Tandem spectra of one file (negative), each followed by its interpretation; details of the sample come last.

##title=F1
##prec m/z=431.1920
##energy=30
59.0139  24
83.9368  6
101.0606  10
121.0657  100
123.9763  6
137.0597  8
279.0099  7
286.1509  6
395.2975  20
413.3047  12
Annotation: Ion formula C20H31O10-; adduct and structure open. A better scan would help confirm this. Estimated probability 0.93. The spectrum may be mixed. Elutes at 242 s.
Annotated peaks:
  m/z 121.0657 C8H9O-
  m/z 101.0606 C5H9O2-
  m/z 59.0139 C2H3O2-

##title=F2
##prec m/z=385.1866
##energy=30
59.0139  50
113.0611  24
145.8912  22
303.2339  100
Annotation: Tentative composition C19H29O8-. This ion alone may not settle the call. Some main peaks are unassigned, so the spectrum may be mixed. The spectrum may be mixed. Elutes at 242 s.

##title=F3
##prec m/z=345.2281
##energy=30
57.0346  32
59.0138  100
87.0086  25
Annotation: Tentative composition C18H33O6-. Estimated probability 0.85. The spectrum may be mixed. Elutes at 242 s.
Annotated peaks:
  m/z 87.0086 C3H3O3-
  m/z 59.0138 C2H3O2-
  m/z 57.0346 C3H5O-

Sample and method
Organism: Caenorhabditis elegans
Mass spectrometer: Thermo Orbitrap ID-X Tribrid
Run details: method: negative mode lipidomics, C18; medium: NGM plates with OP50, 51 mM NaCl; genotype: osm-8(dr170) mutant; material: whole worms (day 1 adults); time: day 1 adult; sample source: C.Elegans tissue
Data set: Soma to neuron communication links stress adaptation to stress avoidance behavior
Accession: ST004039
